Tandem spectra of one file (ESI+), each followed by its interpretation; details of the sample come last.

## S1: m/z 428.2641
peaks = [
    (55.018, 0.01, "C3H3O+"),
    (57.034, 0.01, "C3H5O+"),
    (58.066, 0.08, "C3H8N+"),
    (60.081, 0.03, "C3H10N+"),
    (67.055, 0.01, "C5H7+"),
    (69.070, 0.01, "C5H9+"),
    (79.054, 0.02, "C6H7+"),
    (81.034, 0.01, "C5H5O+"),
    (81.070, 0.02, "C6H9+"),
    (83.049, 0.02, "C5H7O+"),
    (85.029, 0.01, "C4H5O2+"),
    (91.054, 0.02, "C7H7+"),
    (93.070, 0.01, "C7H9+"),
    (95.085, 0.01, "C7H11+"),
    (97.065, 0.01, "C6H9O+"),
    (100.112, 0.09, "C6H14N+"),
    (105.070, 0.02, "C8H9+"),
    (109.101, 0.02, "C8H13+"),
    (119.086, 0.01, "C9H11+"),
    (129.070, 0.01, "C10H9+"),
    (131.086, 0.01, "C10H11+"),
    (133.101, 0.01, "C10H13+"),
    (141.055, 0.01, "C7H9O3+"),
    (144.102, 0.07, "C7H14NO2+"),
    (147.117, 0.01, "C11H15+"),
    (157.101, 0.01, "C12H13+"),
    (162.112, 0.04, "C7H16NO3+"),
    (175.111, 0.01, "C12H15O+"),
    (218.138, 0.01, "C10H20NO4+"),
    (236.149, 0.13, "C10H22NO5+"),
    (237.152, 0.01),
    (251.054, 0.01),
    (258.148, 0.01),
    (287.139, 0.01),
    (410.258, 0.01),
    (428.264, 1.00, "precursor")
]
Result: Tentative composition C22H38NO7+. (p = 0.67). tR 2.5 min.

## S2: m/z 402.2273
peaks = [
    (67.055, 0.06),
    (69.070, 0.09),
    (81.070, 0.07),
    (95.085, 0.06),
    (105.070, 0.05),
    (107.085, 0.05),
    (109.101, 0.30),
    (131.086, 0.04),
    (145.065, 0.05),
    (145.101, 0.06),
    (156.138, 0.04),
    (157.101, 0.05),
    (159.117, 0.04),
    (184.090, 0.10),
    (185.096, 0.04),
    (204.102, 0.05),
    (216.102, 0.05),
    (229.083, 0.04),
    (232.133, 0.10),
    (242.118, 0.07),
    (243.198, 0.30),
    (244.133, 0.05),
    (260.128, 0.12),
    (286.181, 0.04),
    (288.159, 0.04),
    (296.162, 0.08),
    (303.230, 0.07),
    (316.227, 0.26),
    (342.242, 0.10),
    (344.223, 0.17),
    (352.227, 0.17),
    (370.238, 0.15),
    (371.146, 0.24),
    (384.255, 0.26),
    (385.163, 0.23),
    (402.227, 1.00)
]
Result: Neutral losses: C3H2O3 to 316.227. Candidate ion formulas, none certain: C23H32NO5+ (72% of fragment height). The first would be C23H31NO5 as [M+H]+. Assuming C23H32NO5+: fragment formulas: 344.223 C21H30NO3+, 316.227 C20H30NO2+, 288.159 C17H22NO3+, 286.181 C18H24NO2+, 260.128 C15H18NO3+, 244.133 C15H18NO2+, 242.118 C15H16NO2+, 232.133 C14H18NO2+, 216.102 C13H14NO2+, 204.102 C12H14NO2+, 159.117 C12H15+, 157.101 C12H13+, 156.138 C9H18NO+, 145.101 C11H13+, 145.065 C10H9O+, 131.086 C10H11+, 109.101 C8H13+, 107.085 C8H11+, 105.070 C8H9+, 95.085 C7H11+, 81.070 C6H9+, 69.070 C5H9+, 67.055 C5H7+. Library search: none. tR 2.6 min.

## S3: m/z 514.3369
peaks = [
    (58.066, 0.11, "C3H8N+"),
    (60.081, 0.03, "C3H10N+"),
    (67.055, 0.01),
    (69.070, 0.01),
    (81.070, 0.01),
    (84.045, 0.01),
    (85.029, 0.02, "C4H5O2+"),
    (93.070, 0.01),
    (95.061, 0.01),
    (95.086, 0.02, "C7H11+"),
    (100.112, 0.09, "C6H14N+"),
    (107.086, 0.01),
    (121.101, 0.01),
    (131.086, 0.01),
    (133.101, 0.01),
    (135.081, 0.02, "C9H11O+"),
    (137.096, 0.02, "C9H13O+"),
    (141.048, 0.01),
    (144.102, 0.06, "C7H14NO2+"),
    (145.102, 0.01),
    (149.096, 0.01),
    (156.076, 0.02),
    (162.113, 0.04, "C7H16NO3+"),
    (218.139, 0.01),
    (233.190, 0.04, "C16H25O+"),
    (236.149, 0.19, "C10H22NO5+"),
    (261.184, 0.09, "C17H25O2+"),
    (279.195, 0.01),
    (452.291, 0.02),
    (496.327, 0.35, "C27H46NO7+"),
    (497.330, 0.07),
    (514.337, 1.00, "precursor")
]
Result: Tentative composition C27H48NO8+. (p = 0.67). tR 2.6 min.

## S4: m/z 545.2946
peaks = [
    (58.066, 0.20),
    (67.054, 0.31, "C5H7+"),
    (79.055, 0.25, "C6H7+"),
    (81.070, 0.36, "C6H9+"),
    (91.055, 0.22, "C7H7+"),
    (93.070, 0.25, "C7H9+"),
    (95.085, 0.29, "C7H11+"),
    (105.070, 0.24, "C8H9+"),
    (107.086, 0.38, "C8H11+"),
    (109.101, 0.25, "C8H13+"),
    (119.086, 0.32, "C9H11+"),
    (123.081, 0.24, "C8H11O+"),
    (129.070, 0.25, "C10H9+"),
    (131.085, 0.38, "C10H11+"),
    (133.101, 0.32, "C10H13+"),
    (135.081, 0.22, "C9H11O+"),
    (143.086, 0.21, "C11H11+"),
    (144.103, 0.26),
    (145.102, 0.38, "C11H13+"),
    (147.117, 0.37, "C11H15+"),
    (151.076, 0.21, "C9H11O2+"),
    (157.102, 0.58, "C12H13+"),
    (159.116, 0.29, "C12H15+"),
    (171.117, 0.40, "C13H15+"),
    (175.112, 0.51, "C12H15O+"),
    (185.097, 0.27),
    (189.128, 0.21, "C13H17O+"),
    (227.179, 0.27, "C17H23+"),
    (236.149, 0.60),
    (237.165, 0.28, "C18H21+"),
    (255.174, 0.60, "C18H23O+"),
    (273.184, 0.65, "C18H25O2+"),
    (347.222, 0.78, "C21H31O4+"),
    (365.232, 1.00, "C21H33O5+"),
    (508.326, 0.30),
    (526.338, 0.25)
]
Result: Tentative composition C27H45O11+. (p = 0.59). tR 2.6 min.

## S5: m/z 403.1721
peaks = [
    (69.070, 0.08, "C5H9+"),
    (81.070, 0.16, "C6H9+"),
    (91.054, 0.05, "C7H7+"),
    (95.086, 0.06, "C7H11+"),
    (105.070, 0.15, "C8H9+"),
    (107.086, 0.05, "C8H11+"),
    (109.101, 0.27, "C8H13+"),
    (119.086, 0.05, "C9H11+"),
    (123.081, 0.06, "C8H11O+"),
    (143.085, 0.05, "C11H11+"),
    (145.102, 0.08, "C11H13+"),
    (147.080, 0.06, "C10H11O+"),
    (157.101, 0.05, "C12H13+"),
    (159.117, 0.06, "C12H15+"),
    (173.096, 0.05, "C12H13O+"),
    (183.117, 0.06, "C14H15+"),
    (201.089, 0.08, "C11H14NaO2+"),
    (229.084, 0.07, "C12H14NaO3+"),
    (232.133, 0.07),
    (239.178, 0.06),
    (244.133, 0.06),
    (260.129, 0.23),
    (311.160, 0.06, "C18H24NaO3+"),
    (313.178, 0.15, "C18H26NaO3+"),
    (316.228, 0.07),
    (339.158, 0.21, "C19H24NaO4+"),
    (341.173, 0.20, "C19H26NaO4+"),
    (344.221, 0.05),
    (352.229, 0.07),
    (359.197, 0.06),
    (370.239, 0.08),
    (371.145, 0.60, "C19H24NaO6+"),
    (384.259, 0.07),
    (385.161, 0.27, "C20H26NaO6+"),
    (386.196, 0.28),
    (403.172, 1.00, "precursor")
]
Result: Ion C20H28NaO7+, likely [M+Na]+ of C20H28O7; structure open. (p = 0.71). tR 2.6 min.

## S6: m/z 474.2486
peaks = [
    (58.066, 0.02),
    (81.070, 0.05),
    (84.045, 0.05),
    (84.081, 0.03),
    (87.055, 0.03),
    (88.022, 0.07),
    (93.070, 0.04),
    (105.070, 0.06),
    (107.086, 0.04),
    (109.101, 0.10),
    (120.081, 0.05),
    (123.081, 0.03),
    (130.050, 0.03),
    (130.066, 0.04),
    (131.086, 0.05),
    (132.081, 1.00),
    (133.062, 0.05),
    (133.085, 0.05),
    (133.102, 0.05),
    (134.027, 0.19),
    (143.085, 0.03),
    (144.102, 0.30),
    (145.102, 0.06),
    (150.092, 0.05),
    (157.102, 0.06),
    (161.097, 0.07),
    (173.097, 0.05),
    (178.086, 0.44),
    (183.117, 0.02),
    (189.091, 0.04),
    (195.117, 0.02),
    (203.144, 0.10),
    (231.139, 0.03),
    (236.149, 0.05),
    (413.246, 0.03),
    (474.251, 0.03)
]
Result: Small ions: 157.102 C12H13+, 145.102 C11H13+, 133.102 C10H13+, 132.081 C9H10N+, 131.086 C10H11+, 109.101 C8H13+, 105.070 C8H9+. No formula scored well. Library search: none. tR 2.6 min.

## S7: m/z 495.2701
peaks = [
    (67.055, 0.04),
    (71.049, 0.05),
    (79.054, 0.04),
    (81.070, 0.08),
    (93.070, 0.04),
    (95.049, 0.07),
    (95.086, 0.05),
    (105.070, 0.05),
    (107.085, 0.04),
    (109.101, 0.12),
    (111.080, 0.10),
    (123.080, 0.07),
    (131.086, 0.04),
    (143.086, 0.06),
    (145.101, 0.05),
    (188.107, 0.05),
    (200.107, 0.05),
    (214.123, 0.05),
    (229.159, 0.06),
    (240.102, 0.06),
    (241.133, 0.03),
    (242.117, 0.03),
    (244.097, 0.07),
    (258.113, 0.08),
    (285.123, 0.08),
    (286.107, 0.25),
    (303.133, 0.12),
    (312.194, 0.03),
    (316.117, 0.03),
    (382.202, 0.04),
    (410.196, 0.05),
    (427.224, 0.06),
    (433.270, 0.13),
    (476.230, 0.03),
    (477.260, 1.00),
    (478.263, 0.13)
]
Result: Neutral losses: H2O to 477.260. Small ions: 145.101 C11H13+, 143.086 C11H11+, 109.101 C8H13+, 95.086 C7H11+, 81.070 C6H9+. No formula scored well. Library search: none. tR 2.6 min.

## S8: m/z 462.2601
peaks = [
    (58.066, 0.02),
    (81.070, 0.03),
    (95.086, 0.03),
    (102.055, 0.03),
    (109.101, 0.03),
    (143.086, 0.03),
    (145.101, 0.03),
    (155.085, 0.03),
    (167.086, 0.02),
    (181.101, 0.08, "C14H13+"),
    (183.117, 0.03),
    (184.111, 0.03),
    (193.101, 0.04),
    (195.117, 0.05, "C15H15+"),
    (207.117, 0.05, "C16H15+"),
    (221.133, 0.04),
    (227.106, 0.05, "C15H15O2+"),
    (235.148, 0.21, "C18H19+"),
    (237.164, 0.08, "C18H21+"),
    (243.149, 0.03),
    (267.137, 0.03),
    (270.112, 0.03),
    (281.153, 0.11, "C19H21O2+"),
    (283.169, 0.07, "C19H23O2+"),
    (287.138, 0.12, "C16H19N2O3+"),
    (288.146, 0.04),
    (322.180, 0.03),
    (324.195, 0.07, "C21H26NO2+"),
    (368.186, 0.09, "C22H26NO4+"),
    (381.218, 0.05, "C23H29N2O3+"),
    (383.233, 0.22, "C23H31N2O3+"),
    (384.236, 0.03),
    (409.212, 0.09, "C24H29N2O4+"),
    (410.196, 0.10),
    (427.223, 1.00, "C24H31N2O5+"),
    (428.226, 0.15)
]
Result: Tentative composition C24H36N3O6+. (p = 0.52). tR 2.7 min.

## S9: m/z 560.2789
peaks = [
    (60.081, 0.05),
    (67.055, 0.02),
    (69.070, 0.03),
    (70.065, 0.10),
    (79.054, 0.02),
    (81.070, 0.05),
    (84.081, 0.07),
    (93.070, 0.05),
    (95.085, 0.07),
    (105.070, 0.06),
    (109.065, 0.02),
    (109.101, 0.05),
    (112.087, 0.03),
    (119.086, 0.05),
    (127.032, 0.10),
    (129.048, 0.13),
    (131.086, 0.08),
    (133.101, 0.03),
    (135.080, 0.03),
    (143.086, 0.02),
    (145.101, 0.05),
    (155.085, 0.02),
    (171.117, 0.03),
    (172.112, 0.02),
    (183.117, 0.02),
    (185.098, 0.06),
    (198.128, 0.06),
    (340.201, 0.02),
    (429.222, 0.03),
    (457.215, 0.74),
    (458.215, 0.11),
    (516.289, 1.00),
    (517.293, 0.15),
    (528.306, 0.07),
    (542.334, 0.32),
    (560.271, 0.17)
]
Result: Neutral losses: CO2 to 516.289. Small ions: 145.101 C11H13+, 131.086 C10H11+, 109.101 C8H13+, 105.070 C8H9+, 95.085 C7H11+, 84.081 C5H10N+, 70.065 C4H8N+. No formula scored well. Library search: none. tR 2.7 min.

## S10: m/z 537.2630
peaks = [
    (60.081, 0.15, "C3H10N+"),
    (67.054, 0.14, "C5H7+"),
    (81.070, 0.08, "C6H9+"),
    (88.022, 0.22, "C3H6NS+"),
    (93.070, 0.08, "C7H9+"),
    (105.070, 0.17, "C8H9+"),
    (109.101, 0.19, "C8H13+"),
    (119.086, 0.18, "C9H11+"),
    (123.080, 0.08, "C8H11O+"),
    (125.096, 0.09, "C8H13O+"),
    (127.033, 0.54, "C5H7N2S+"),
    (130.050, 0.15, "C5H8NO3+"),
    (131.086, 0.16, "C10H11+"),
    (134.027, 0.48, "C4H8NO2S+"),
    (143.086, 0.09, "C11H11+"),
    (145.101, 0.22, "C11H13+"),
    (172.112, 0.15, "C12H14N+"),
    (173.096, 0.21, "C12H13O+"),
    (186.106, 0.90),
    (196.112, 0.17, "C14H14N+"),
    (197.116, 0.14),
    (205.068, 0.14, "C12H13OS+"),
    (242.118, 1.00, "C15H16NO2+"),
    (243.121, 0.90, "C16H19S+"),
    (288.105, 0.23, "C16H18NO2S+"),
    (290.120, 0.16, "C16H20NO2S+"),
    (377.153, 0.68, "C19H25N2O4S+"),
    (384.217, 0.66, "C23H30NO4+"),
    (385.221, 0.89),
    (386.222, 0.30),
    (492.359, 0.24),
    (493.362, 0.13),
    (505.169, 0.20),
    (519.184, 0.09),
    (519.252, 0.72, "C27H39N2O6S+"),
    (537.264, 0.17, "precursor")
]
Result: Ion C27H41N2O7S+, likely [M+H]+ of C27H40N2O7S; structure open. (p = 0.75). tR 2.7 min.

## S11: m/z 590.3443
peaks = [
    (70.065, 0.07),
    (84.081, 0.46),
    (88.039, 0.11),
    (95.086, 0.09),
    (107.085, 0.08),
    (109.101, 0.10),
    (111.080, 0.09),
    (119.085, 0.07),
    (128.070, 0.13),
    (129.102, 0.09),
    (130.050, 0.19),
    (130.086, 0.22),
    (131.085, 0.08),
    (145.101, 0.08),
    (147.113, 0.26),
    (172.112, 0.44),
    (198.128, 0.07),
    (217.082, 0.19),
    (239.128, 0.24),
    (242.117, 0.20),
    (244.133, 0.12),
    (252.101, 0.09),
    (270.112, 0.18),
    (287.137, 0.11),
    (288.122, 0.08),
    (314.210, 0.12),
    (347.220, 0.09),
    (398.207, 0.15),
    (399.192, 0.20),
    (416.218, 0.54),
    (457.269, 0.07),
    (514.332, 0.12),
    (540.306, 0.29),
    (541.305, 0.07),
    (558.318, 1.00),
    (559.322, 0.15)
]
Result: Neutral losses: CH4O to 558.318. Small ions: 172.112 C12H14N+, 147.113 C6H15N2O2+, 145.101 C11H13+, 131.085 C10H11+, 130.050 C5H8NO3+, 119.085 C9H11+, 109.101 C8H13+, 107.085 C8H11+, 95.086 C7H11+, 88.039 C3H6NO2+, 84.081 C5H10N+, 70.065 C4H8N+. No formula scored well. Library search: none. tR 2.7 min.

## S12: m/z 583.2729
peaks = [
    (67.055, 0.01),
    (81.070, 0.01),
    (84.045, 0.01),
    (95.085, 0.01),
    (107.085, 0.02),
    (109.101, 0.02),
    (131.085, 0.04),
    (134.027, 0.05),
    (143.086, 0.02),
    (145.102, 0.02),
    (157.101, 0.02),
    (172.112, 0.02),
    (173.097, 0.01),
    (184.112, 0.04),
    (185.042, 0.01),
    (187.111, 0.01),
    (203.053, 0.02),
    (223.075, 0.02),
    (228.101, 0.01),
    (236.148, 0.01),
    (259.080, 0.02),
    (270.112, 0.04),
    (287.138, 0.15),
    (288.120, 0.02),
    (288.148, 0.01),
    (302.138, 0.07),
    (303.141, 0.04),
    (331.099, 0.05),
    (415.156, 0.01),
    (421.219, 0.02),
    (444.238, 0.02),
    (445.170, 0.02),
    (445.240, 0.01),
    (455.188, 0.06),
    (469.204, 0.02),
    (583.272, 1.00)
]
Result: Neutral losses: C6H10O5 to 421.219. Small ions: 172.112 C12H14N+, 157.101 C12H13+, 145.102 C11H13+, 143.086 C11H11+, 131.085 C10H11+, 109.101 C8H13+, 107.085 C8H11+, 95.085 C7H11+, 84.045 C4H6NO+, 81.070 C6H9+, 67.055 C5H7+. No formula scored well. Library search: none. tR 2.7 min.

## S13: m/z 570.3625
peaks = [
    (58.066, 0.34, "C3H8N+"),
    (59.073, 0.17),
    (60.081, 0.09, "C3H10N+"),
    (67.055, 0.09, "C5H7+"),
    (79.054, 0.09, "C6H7+"),
    (81.070, 0.06, "C6H9+"),
    (91.054, 0.09, "C7H7+"),
    (93.070, 0.09, "C7H9+"),
    (95.086, 0.05, "C7H11+"),
    (100.112, 0.30, "C6H14N+"),
    (107.086, 0.05, "C8H11+"),
    (109.101, 0.05, "C8H13+"),
    (117.070, 0.05, "C9H9+"),
    (119.086, 0.07, "C9H11+"),
    (133.101, 0.05, "C10H13+"),
    (144.102, 0.23, "C7H14NO2+"),
    (162.113, 0.10, "C7H16NO3+"),
    (236.149, 0.43, "C10H22NO5+"),
    (237.152, 0.07),
    (242.117, 0.10, "C15H16NO2+"),
    (243.120, 0.08, "C10H20NaO5+"),
    (290.159, 0.14, "C13H24NO6+"),
    (384.219, 0.07),
    (385.221, 0.06),
    (386.223, 0.06),
    (401.238, 0.04),
    (402.248, 0.24),
    (414.248, 0.08),
    (415.259, 0.05),
    (416.265, 0.09, "C21H38NO7+"),
    (516.332, 0.05),
    (534.341, 0.21),
    (551.341, 0.12),
    (552.352, 0.49, "C28H51NNaO8+"),
    (553.357, 0.06),
    (570.364, 1.00, "precursor")
]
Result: Ion C28H53NNaO9+, likely [M+Na]+ of C28H53NO9; structure open. Another ion of the same compound would help confirm this. (p = 0.77). tR 2.7 min.

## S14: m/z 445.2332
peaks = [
    (81.070, 0.18, "C6H9+"),
    (83.049, 0.96, "C5H7O+"),
    (93.070, 0.50, "C7H9+"),
    (95.085, 0.24, "C7H11+"),
    (109.101, 0.39, "C8H13+"),
    (111.081, 0.15, "C7H11O+"),
    (130.065, 0.21, "C9H8N+"),
    (143.086, 0.16, "C11H11+"),
    (172.112, 0.16, "C12H14N+"),
    (184.112, 0.20, "C13H14N+"),
    (201.102, 0.21, "C12H13N2O+"),
    (228.066, 0.27, "C13H10NO3+"),
    (228.102, 0.23, "C14H14NO2+"),
    (245.092, 1.00, "C13H13N2O3+"),
    (246.075, 0.19, "C13H12NO4+"),
    (270.112, 0.16, "C16H16NO3+"),
    (274.107, 0.26, "C15H16NO4+"),
    (275.138, 0.31, "C15H19N2O3+"),
    (286.106, 0.18),
    (287.138, 0.52, "C16H19N2O3+"),
    (288.118, 0.32),
    (289.130, 0.42, "C16H19NO4+•"),
    (297.208, 0.30, "C17H29O4+"),
    (303.133, 0.50, "C16H19N2O4+"),
    (304.115, 0.23),
    (308.127, 0.16, "C16H20O6+•"),
    (311.188, 0.17, "C20H25NO2+•"),
    (325.154, 0.43, "C19H21N2O3+"),
    (343.165, 0.35, "C19H23N2O4+"),
    (371.160, 0.54, "C20H23N2O5+"),
    (372.142, 0.27, "C20H22NO6+"),
    (389.170, 0.53, "C20H25N2O6+"),
    (390.154, 0.39),
    (427.222, 0.35, "C24H31N2O5+"),
    (428.207, 0.91, "C24H30NO6+"),
    (445.232, 0.36, "precursor")
]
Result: Tentative composition C24H33N2O6+. (p = 0.83). tR 2.7 min.

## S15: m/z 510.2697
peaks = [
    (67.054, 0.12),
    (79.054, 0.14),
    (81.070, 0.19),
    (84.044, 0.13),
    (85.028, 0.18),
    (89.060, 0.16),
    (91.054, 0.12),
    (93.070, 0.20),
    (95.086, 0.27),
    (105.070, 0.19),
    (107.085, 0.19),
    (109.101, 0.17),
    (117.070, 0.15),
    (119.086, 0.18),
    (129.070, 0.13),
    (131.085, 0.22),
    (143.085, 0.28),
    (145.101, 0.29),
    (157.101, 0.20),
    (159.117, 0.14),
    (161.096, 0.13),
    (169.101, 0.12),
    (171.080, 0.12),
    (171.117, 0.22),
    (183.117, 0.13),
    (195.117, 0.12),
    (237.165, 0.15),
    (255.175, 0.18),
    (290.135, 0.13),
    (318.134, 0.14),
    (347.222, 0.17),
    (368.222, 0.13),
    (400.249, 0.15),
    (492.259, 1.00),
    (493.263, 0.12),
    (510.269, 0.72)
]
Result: Neutral losses: H2O to 492.259. Candidate ion formulas, none certain: C26H40NO9+ (100% of fragment height). Assuming C26H40NO9+: fragments: 492.259 C26H38NO8+, 400.249 C24H34NO4+, 368.222 C23H30NO3+, 347.222 C21H31O4+, 318.134 C17H20NO5+, 255.175 C18H23O+, 237.165 C18H21+, 195.117 C15H15+, 183.117 C14H15+, 171.117 C13H15+, 171.080 C12H11O+, 169.101 C13H13+, 161.096 C11H13O+, 159.117 C12H15+, 157.101 C12H13+, 145.101 C11H13+, 143.085 C11H11+, 131.085 C10H11+, 129.070 C10H9+, 119.086 C9H11+, 117.070 C9H9+, 109.101 C8H13+, 107.085 C8H11+, 105.070 C8H9+, 95.086 C7H11+, 93.070 C7H9+, 91.054 C7H7+, 89.060 C4H9O2+, 85.028 C4H5O2+, 84.044 C4H6NO+, 81.070 C6H9+, 79.054 C6H7+, 67.054 C5H7+. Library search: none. tR 2.7 min.

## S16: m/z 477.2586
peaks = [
    (69.070, 0.04, "C5H9+"),
    (81.070, 0.05, "C6H9+"),
    (87.055, 0.04, "C3H7N2O+"),
    (93.070, 0.04, "C7H9+"),
    (95.085, 0.05, "C7H11+"),
    (101.071, 0.04, "C4H9N2O+"),
    (105.070, 0.05, "C8H9+"),
    (107.086, 0.03, "C8H11+"),
    (109.101, 0.06, "C8H13+"),
    (111.080, 0.06, "C7H11O+"),
    (123.080, 0.05, "C8H11O+"),
    (131.086, 0.05, "C10H11+"),
    (133.101, 0.04, "C10H13+"),
    (143.085, 0.08, "C11H11+"),
    (145.101, 0.08, "C11H13+"),
    (159.081, 0.03, "C11H11O+"),
    (161.096, 0.04, "C11H13O+"),
    (169.102, 0.04, "C13H13+"),
    (173.096, 0.04, "C12H13O+"),
    (175.112, 0.07, "C12H15O+"),
    (183.117, 0.04, "C14H15+"),
    (188.107, 0.05, "C12H14NO+"),
    (200.107, 0.06, "C13H14NO+"),
    (214.122, 0.03, "C14H16NO+"),
    (244.097, 0.04, "C14H14NO3+"),
    (258.112, 0.05, "C15H16NO3+"),
    (267.174, 0.06, "C19H23O+"),
    (285.122, 0.03, "C16H17N2O3+"),
    (286.107, 0.07, "C16H16NO4+"),
    (324.195, 0.03, "C21H26NO2+"),
    (338.211, 0.05, "C22H28NO2+"),
    (382.201, 0.03, "C23H28NO4+"),
    (433.270, 0.37, "C24H37N2O5+"),
    (434.273, 0.06),
    (459.250, 0.05, "C25H35N2O6+"),
    (477.259, 1.00, "precursor")
]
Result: Tentative composition C25H37N2O7+. (p = 0.83). tR 2.7 min.

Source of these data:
Source given for the study: environmental samples
Acquired on: Q Exactive
Preparation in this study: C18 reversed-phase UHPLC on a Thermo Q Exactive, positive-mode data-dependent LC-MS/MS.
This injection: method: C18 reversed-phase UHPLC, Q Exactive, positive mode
Study: EMP 500 Metabolomics
Repository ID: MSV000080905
